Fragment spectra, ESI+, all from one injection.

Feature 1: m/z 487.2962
263.0457: 1; 319.1086: 18 = C17H20O4P+; 375.1714: 100 = C21H28O4P+
431.2336: 14 = C25H36O4P+ loss of C4H8
Result: [M+H]+ of C29H43O4P; best candidate, uncertain: CC(C)(C)c1cc2c(c(C(C)(C)C)c1)OP(=O)(O)Oc1c(cc(C(C)(C)C)cc1C(C)(C)C)C2. Likely class: Organic phosphoric acids and derivatives. Estimated probability 0.54. It comes off at 327 s.
Chance of each structure for C29H43O4P [M+H]+: CC(C)(C)c1cc2c(c(C(C)(C)C)c1)OP(=O)(O)Oc1c(cc(C(C)(C)C)cc1C(C)(C)C)C2 0.54; CC(C)(C)c1ccc2c(C(C)(C)C)c1Cc1c(C(C)(C)C)ccc(c1C(C)(C)C)OP(=O)(O)O2 0.04; COP1(=O)Oc2c(cc(C(C)(C)C)cc2C(C)(C)C)-c2cc(C(C)(C)C)cc(C(C)(C)C)c2O1 0.04; CC(C)(C)c1cc2c(c(C(C)(C)C)c1)Cc1c(cc(C(C)(C)C)cc1C(C)(C)C)OP(=O)(O)O2 0.04; none of these 0.34

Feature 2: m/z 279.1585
128.1071: 3; 149.0231: 100 = C8H5O3+; 159.1729: 2
165.0731: 14
Result: Likely formula C16H22O4 ([M+H]+, ion C16H23O4+). Estimated probability 0.77. It comes off at 277 s.
Chance of each structure for C16H22O4 [M+H]+: Diisobutyl phthalate, CC(C)COC(=O)c1ccccc1C(=O)OCC(C)C 0.30; Dibutyl phthalate, CCCCOC(=O)c1ccccc1C(=O)OCCCC 0.09; MEHP, CCCCC(CC)COC(=O)c1ccccc1C(=O)O 0.04; none of these 0.57

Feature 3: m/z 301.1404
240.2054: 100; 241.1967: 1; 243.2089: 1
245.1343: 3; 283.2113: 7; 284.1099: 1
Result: The ion is C16H22NaO4+. Another ion of the same compound would help confirm this. It comes off at 297 s.

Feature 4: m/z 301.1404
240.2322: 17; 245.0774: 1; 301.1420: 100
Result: The ion is C16H22NaO4+. Another ion of the same compound would help confirm this. It comes off at 296 s.

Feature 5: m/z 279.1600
125.9165: 2; 149.0231: 100 = C8H5O3+; 211.2621: 2
252.2353: 2; 261.2209: 4
Result: Tentative composition C16H23O4+. Estimated probability 0.63. It comes off at 266 s.
Chance of each structure for C16H22O4 [M+H]+: Dibutyl phthalate, CCCCOC(=O)c1ccccc1C(=O)OCCCC 0.05; Diisobutyl phthalate, CC(C)COC(=O)c1ccccc1C(=O)OCC(C)C 0.04; Octyl hydrogen phthalate, CCCCCCCCOC(=O)c1ccccc1C(=O)O 0.03; none of these 0.88

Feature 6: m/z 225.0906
105.0332: 6 = C7H5O+; 133.0283: 1; 165.0697: 23 = C13H9+ loss of C2H4O2
197.0959: 100 = C14H13O+ loss of CO; 225.0909: 60 = precursor
Result: [M+H-H2O]+ of C15H14O3; best candidate, uncertain: methyl 2-hydroxy-2,2-diphenylacetate, COC(=O)C(O)(c1ccccc1)c1ccccc1. Estimated probability 0.69. It comes off at 255 s.
Chance of each structure for C15H14O3 [M+H-H2O]+: methyl 2-hydroxy-2,2-diphenylacetate, COC(=O)C(O)(c1ccccc1)c1ccccc1 0.69; none of these 0.31

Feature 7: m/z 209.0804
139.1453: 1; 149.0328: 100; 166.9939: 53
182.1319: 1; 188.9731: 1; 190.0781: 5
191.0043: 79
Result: Tentative composition C11H13O4+. A better scan would help confirm this. Much of the strong signal is not assigned to this ion. It comes off at 293 s.

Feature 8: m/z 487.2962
263.0453: 1; 319.1086: 19 = C17H20O4P+; 371.1628: 2
375.1714: 100 = C21H28O4P+; 431.2334: 14 = C25H36O4P+ loss of C4H8
Result: [M+H]+ of C29H43O4P; best candidate, uncertain: CC(C)(C)c1cc2c(c(C(C)(C)C)c1)OP(=O)(O)Oc1c(cc(C(C)(C)C)cc1C(C)(C)C)C2. Estimated probability 0.52. It comes off at 314 s.
Chance of each structure for C29H43O4P [M+H]+: CC(C)(C)c1cc2c(c(C(C)(C)C)c1)OP(=O)(O)Oc1c(cc(C(C)(C)C)cc1C(C)(C)C)C2 0.52; none of these 0.48

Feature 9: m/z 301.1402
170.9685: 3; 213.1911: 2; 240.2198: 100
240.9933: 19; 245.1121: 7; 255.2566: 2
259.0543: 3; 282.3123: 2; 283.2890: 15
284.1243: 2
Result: The ion is C16H22NaO4+. Another ion of the same compound would help confirm this. It comes off at 288 s.

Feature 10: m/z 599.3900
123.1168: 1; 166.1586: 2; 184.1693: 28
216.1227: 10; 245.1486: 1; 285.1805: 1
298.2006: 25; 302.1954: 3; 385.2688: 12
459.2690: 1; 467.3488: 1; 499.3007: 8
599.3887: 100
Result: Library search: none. Formula candidates: C31H55N2O9+ 0.11. By mass alone: 166.1586 C11H20N+, 123.1168 C9H15+. It comes off at 274 s.

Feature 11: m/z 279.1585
95.0851: 3; 149.0230: 100 = C8H5O3+; 219.7945: 2
245.7867: 2
Result: Likely formula C16H22O4 ([M+H]+, ion C16H23O4+). Estimated probability 0.88. It comes off at 252 s.
Chance of each structure for C16H22O4 [M+H]+: Dibutyl phthalate, CCCCOC(=O)c1ccccc1C(=O)OCCCC 0.32; Octyl hydrogen phthalate, CCCCCCCCOC(=O)c1ccccc1C(=O)O 0.07; Diisobutyl phthalate, CC(C)COC(=O)c1ccccc1C(=O)OCC(C)C 0.06; none of these 0.55

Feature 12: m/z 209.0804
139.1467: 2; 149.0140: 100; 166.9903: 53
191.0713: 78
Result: Tentative composition C11H13O4+. Much of the strong signal is not assigned to this ion. It comes off at 284 s.

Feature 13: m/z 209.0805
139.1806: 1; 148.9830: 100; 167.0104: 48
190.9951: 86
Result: Tentative composition C11H13O4+. A better scan would help confirm this. Much of the strong signal is not assigned to this ion. It comes off at 302 s.

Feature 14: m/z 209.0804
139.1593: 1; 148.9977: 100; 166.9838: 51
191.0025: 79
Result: Tentative composition C11H13O4+. Much of the strong signal is not assigned to this ion. It comes off at 310 s.

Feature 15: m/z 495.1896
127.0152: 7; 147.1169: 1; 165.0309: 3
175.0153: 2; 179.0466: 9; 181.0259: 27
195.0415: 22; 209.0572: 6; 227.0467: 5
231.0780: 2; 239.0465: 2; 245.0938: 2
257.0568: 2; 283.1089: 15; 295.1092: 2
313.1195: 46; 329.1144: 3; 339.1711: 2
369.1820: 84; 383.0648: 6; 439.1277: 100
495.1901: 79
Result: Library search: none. Formula candidates: C21H37O9P2+ 0.80. The first would be C21H36O9P2 as [M+H]+. Under C21H37O9P2+: assigned ions: 439.1277 C17H29O9P2+, 383.0648 C13H21O9P2+, 369.1820 C19H30O5P+, 313.1195 C15H22O5P+, 283.1089 C14H20O4P+, 227.0467 C10H12O4P+, 209.0572 C7H14O5P+, 195.0415 C6H12O5P+, 181.0259 C5H10O5P+, 179.0466 C6H12O4P+, 127.0152 C2H8O4P+. Mass differences fit C4H8 to 439.1277. It comes off at 250 s.

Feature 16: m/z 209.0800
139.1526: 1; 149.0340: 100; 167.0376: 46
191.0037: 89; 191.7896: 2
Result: Tentative composition C11H13O4+. A better scan would help confirm this. Much of the strong signal is not assigned to this ion. It comes off at 319 s.

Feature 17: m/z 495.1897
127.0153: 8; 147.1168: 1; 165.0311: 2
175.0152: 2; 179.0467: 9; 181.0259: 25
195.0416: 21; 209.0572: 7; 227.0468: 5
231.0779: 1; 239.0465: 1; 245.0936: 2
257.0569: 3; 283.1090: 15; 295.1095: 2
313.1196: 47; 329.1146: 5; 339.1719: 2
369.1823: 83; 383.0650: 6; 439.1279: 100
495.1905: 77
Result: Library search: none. Formula candidates: C21H37O9P2+ 0.79. The first would be C21H36O9P2 as [M+H]+. Under C21H37O9P2+: main product ions: 439.1279 C17H29O9P2+, 383.0650 C13H21O9P2+, 369.1823 C19H30O5P+, 329.1146 C15H22O6P+, 313.1196 C15H22O5P+, 283.1090 C14H20O4P+, 227.0468 C10H12O4P+, 209.0572 C7H14O5P+, 195.0416 C6H12O5P+, 181.0259 C5H10O5P+, 179.0467 C6H12O4P+, 127.0153 C2H8O4P+. Mass differences fit C4H8 to 439.1279. It comes off at 259 s.

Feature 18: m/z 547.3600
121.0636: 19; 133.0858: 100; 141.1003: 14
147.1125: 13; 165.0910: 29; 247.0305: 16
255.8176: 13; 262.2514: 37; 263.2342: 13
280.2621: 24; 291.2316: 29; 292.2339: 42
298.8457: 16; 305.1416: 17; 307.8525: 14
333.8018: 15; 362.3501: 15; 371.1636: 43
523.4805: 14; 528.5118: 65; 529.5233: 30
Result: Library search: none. No confident formula. By mass alone: 165.0910 C10H13O2+, 147.1125 C6H15N2O2+, 133.0858 C6H13O3+. It comes off at 321 s.

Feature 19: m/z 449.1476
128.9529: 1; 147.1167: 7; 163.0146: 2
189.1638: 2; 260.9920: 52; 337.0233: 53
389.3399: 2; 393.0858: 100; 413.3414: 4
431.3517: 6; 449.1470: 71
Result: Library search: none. Formula candidates: C19H31O8P2+ 0.33; C24H27NaO5P+ 0.17. Mass differences fit C4H8 to 393.0858. By mass alone: 147.1167 C11H15+. It comes off at 308 s.

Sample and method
Source: Homo sapiens
Instrument: LTQ Velos ETD
Preparation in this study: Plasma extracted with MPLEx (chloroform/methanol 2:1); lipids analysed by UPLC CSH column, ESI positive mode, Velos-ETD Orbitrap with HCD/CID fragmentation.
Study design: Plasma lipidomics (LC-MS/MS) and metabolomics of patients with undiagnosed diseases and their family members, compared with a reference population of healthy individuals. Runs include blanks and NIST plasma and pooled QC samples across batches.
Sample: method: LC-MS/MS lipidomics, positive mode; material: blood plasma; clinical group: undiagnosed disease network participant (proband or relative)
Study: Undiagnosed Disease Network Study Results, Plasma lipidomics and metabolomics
